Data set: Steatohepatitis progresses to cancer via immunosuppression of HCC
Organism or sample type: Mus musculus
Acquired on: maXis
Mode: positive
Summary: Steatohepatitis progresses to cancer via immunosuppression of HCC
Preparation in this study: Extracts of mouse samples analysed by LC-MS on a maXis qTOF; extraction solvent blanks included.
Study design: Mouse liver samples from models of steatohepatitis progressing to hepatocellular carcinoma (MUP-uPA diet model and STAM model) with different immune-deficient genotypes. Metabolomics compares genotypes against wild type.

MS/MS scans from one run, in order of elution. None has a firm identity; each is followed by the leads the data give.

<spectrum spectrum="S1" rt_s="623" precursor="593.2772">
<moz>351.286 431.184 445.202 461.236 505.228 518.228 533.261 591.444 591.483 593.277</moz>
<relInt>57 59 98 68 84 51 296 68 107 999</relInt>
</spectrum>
Ion formula probably C35H37N4O5+. A better scan would help confirm this.

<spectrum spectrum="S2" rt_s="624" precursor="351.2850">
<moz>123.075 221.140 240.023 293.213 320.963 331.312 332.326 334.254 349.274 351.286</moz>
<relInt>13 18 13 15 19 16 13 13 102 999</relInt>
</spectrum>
The ion is C20H40NaO3+. This ion alone may not settle the call.

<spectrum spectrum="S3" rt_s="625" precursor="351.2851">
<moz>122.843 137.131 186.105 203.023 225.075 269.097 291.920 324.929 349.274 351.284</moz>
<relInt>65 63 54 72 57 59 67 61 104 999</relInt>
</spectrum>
The ion is C20H40NaO3+. This ion alone may not settle the call.

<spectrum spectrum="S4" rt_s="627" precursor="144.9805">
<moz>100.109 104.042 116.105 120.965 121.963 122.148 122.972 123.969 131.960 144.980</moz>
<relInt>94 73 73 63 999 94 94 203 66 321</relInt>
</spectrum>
Likely inorganic or metal-containing ion. Estimated probability 0.80.

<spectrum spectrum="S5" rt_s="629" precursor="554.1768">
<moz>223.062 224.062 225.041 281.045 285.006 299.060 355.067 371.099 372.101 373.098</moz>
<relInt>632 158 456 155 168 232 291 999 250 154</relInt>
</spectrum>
Likely siloxane background ion. Estimated probability 0.95.

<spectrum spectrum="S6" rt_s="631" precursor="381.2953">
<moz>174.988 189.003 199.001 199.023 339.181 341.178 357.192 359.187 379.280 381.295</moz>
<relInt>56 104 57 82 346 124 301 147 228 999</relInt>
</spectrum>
Ion formula probably C21H42NaO4+. A better scan would help confirm this.

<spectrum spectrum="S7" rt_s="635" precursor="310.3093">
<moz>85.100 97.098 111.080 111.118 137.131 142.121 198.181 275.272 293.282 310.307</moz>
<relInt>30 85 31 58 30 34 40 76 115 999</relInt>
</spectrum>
Probably FA 20:1 amide, C20H39NO, as [M+H]+.

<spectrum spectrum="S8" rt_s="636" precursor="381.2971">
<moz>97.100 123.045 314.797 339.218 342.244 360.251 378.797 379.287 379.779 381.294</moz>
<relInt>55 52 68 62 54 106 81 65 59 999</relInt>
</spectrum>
Ion formula probably C21H42NaO4+. A better scan would help confirm this.

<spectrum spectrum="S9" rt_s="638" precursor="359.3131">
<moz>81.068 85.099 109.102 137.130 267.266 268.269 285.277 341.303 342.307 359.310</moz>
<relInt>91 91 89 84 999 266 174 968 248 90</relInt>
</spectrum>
Probably MG 18:0, C21H42O4, as [M+H]+. Estimated probability 0.75.
Peak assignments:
  81.068 C6H9+
  109.102 C8H13+
  267.266 C18H35O+
  285.277 C18H37O2+
  341.303 C21H41O3+

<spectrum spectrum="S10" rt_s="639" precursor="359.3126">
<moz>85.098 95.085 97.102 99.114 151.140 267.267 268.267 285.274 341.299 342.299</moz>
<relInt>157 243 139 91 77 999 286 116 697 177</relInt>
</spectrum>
The ion is C21H43O4+. A better scan would help confirm this.

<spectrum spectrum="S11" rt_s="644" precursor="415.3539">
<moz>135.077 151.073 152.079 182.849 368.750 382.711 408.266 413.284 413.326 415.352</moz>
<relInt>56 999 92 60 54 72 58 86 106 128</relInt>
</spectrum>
Ion formula probably C28H47O2+. A better scan would help confirm this. Some main peaks are unassigned, so the spectrum may be mixed.

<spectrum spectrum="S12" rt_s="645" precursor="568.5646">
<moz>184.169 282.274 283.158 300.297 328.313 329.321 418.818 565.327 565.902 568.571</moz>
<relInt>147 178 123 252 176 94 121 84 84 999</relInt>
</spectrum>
Ion formula probably C36H74NO3+. A better scan would help confirm this.

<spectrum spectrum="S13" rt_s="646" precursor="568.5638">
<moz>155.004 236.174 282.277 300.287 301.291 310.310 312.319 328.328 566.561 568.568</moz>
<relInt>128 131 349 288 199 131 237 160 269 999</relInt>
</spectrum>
Ion formula probably C36H74NO3+. A better scan would help confirm this.

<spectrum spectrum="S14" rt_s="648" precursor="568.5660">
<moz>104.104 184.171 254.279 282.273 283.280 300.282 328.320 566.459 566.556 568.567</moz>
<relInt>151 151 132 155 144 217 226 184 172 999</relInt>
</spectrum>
Ion formula probably C36H74NO3+.

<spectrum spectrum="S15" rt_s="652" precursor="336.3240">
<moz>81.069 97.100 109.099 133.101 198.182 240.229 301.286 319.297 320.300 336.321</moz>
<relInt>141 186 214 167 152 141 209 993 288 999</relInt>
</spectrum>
Mass differences fit NH3 to 319.297, H2O + NH3 to 301.286. Formula candidates: C22H42NO+ (score 0.59, explains 53%). If right, neutral C22H41NO, [M+H]+. Assuming C22H42NO+: main product ions: 319.297 C22H39O+, 301.286 C22H37+, 133.101 C10H13+, 97.100 C7H13+, 81.069 C6H9+. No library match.

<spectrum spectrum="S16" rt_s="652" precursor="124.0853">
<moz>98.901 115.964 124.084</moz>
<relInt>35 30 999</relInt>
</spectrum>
Likely inorganic or metal-containing ion. A better scan would help confirm this. Estimated probability 0.73.

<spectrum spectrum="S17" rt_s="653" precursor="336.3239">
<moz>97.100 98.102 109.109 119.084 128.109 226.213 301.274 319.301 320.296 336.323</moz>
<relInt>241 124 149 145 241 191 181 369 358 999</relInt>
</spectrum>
Ion formula probably C22H42NO+. A better scan would help confirm this.

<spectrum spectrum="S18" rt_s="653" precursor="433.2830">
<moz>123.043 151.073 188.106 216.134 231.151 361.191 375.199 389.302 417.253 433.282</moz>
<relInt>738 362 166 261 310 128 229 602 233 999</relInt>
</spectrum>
The ion is C28H37N2O2+. A better scan would help confirm this.

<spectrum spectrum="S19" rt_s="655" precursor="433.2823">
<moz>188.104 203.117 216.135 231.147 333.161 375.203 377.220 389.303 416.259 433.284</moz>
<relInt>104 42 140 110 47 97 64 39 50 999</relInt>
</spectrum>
The ion is C28H37N2O2+. Estimated probability 0.95.
Peak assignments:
  203.117 C12H15N2O+
  231.147 C14H19N2O+
  333.161 C21H21N2O2+
  375.203 C24H27N2O2+
  377.220 C24H29N2O2+
  416.259 C28H34NO2+
  433.284 C28H37N2O2+ precursor

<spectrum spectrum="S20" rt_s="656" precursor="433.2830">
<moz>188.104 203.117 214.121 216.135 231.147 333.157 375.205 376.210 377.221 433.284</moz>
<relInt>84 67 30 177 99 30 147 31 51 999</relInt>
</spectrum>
The ion is C28H37N2O2+. Likely class: Quinolines and derivatives. Estimated probability 0.98.
Peak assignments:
  203.117 C12H15N2O+
  214.121 C14H16NO+
  231.147 C14H19N2O+
  333.157 C21H21N2O2+
  375.205 C24H27N2O2+
  377.221 C24H29N2O2+
  433.284 C28H37N2O2+ precursor

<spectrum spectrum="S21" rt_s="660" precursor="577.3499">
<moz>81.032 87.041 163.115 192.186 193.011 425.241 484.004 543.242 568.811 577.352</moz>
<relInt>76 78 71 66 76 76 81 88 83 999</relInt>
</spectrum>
Ion formula probably C34H50NaO6+. This ion alone may not settle the call.

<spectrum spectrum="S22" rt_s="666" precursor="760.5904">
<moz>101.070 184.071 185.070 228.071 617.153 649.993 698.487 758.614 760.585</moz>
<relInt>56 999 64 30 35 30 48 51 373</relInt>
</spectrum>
Ion formula probably C42H83NO8P+.

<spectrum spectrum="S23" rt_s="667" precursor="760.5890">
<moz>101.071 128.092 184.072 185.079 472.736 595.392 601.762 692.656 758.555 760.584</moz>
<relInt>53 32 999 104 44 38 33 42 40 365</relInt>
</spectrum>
Likely formula C42H82NO8P ([M+H]+, ion C42H83NO8P+). Likely class: Glycerophospholipids. Estimated probability 0.91.
Peak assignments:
  184.072 C5H15NO4P+
  185.079 C9H13O4+
  760.584 C42H83NO8P+ precursor

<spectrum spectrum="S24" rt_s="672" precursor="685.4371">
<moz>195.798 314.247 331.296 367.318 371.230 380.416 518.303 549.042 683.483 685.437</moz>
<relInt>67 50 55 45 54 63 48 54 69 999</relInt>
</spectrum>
The ion is C42H63NaO4P+. This ion alone may not settle the call.

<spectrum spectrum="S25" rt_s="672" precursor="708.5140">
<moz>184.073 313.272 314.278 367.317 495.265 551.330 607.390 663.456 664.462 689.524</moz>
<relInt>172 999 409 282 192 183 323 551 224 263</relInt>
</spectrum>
Probably PS O-31:0, C37H74NO9P, as [M+H]+. A better scan would help confirm this. Estimated probability 0.77.
Peak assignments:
  184.073 C5H15NO4P+
  313.272 C19H37O3+
  367.317 C23H43O3+
  551.330 C27H52O9P+
  663.456 C35H68O9P+

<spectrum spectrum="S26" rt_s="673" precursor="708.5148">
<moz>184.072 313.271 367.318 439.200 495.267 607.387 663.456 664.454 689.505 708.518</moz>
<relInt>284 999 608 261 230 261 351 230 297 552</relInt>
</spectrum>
Probably PS O-31:0, C37H74NO9P, as [M+H]+. A better scan would help confirm this. Estimated probability 0.79.
Peak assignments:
  184.072 C5H15NO4P+
  313.271 C19H37O3+
  367.318 C23H43O3+
  495.267 C23H44O9P+
  663.456 C35H68O9P+
  664.454 C34H67NO9P+
  708.518 C37H75NO9P+ precursor

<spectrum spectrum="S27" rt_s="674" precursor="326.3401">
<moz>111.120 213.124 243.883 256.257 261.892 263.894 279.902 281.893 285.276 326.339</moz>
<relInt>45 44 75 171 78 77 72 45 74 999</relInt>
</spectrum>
The ion is C21H44NO+. A better scan would help confirm this.

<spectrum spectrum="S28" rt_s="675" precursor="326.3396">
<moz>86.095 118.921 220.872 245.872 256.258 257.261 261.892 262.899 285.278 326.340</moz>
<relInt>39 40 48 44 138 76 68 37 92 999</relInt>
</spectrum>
The ion is C21H44NO+. A better scan would help confirm this.

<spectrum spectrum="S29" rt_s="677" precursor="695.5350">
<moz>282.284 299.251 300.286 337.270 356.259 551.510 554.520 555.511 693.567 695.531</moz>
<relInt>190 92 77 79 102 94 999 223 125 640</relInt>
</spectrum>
Likely inorganic or metal-containing ion. A better scan would help confirm this. Estimated probability 0.70.

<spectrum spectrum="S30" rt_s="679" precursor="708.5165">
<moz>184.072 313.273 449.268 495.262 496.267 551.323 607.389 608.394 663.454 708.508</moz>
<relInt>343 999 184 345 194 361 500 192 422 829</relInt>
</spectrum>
Tentatively the lipid PS O-31:0 (C37H74NO9P, [M+H]+). Estimated probability 0.56.
Peak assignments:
  184.072 C5H15NO4P+
  313.273 C19H37O3+
  449.268 C22H42O7P+
  496.267 C22H43NO9P+
  663.454 C35H68O9P+
  708.508 C37H75NO9P+ precursor

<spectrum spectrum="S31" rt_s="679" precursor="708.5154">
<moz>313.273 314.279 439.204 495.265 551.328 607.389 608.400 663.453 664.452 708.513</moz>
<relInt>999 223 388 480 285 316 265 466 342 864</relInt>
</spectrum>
Tentatively the lipid PS O-31:0 (C37H74NO9P, [M+H]+).

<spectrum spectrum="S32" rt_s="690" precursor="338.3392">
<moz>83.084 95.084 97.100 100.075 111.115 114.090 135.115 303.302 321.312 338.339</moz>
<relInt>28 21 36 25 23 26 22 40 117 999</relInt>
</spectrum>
Tentatively the lipid FA 22:1 amide (C22H43NO, [M+H]+). Estimated probability 0.51.
Peak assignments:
  83.084 C6H11+
  95.084 C7H11+
  97.100 C7H13+
  100.075 C5H10NO+
  114.090 C6H12NO+
  303.302 C22H39+
  321.312 C22H41O+
  338.339 C22H44NO+ precursor

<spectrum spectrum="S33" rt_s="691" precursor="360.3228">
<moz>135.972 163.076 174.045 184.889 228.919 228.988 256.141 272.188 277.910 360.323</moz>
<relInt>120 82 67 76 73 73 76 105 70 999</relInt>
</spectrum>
Ion formula probably C22H43NNaO+. This ion alone may not settle the call.

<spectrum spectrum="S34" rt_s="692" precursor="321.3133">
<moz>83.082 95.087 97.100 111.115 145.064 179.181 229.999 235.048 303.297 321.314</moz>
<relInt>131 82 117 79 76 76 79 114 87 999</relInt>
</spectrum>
Ion formula probably C22H41O+. A better scan would help confirm this.
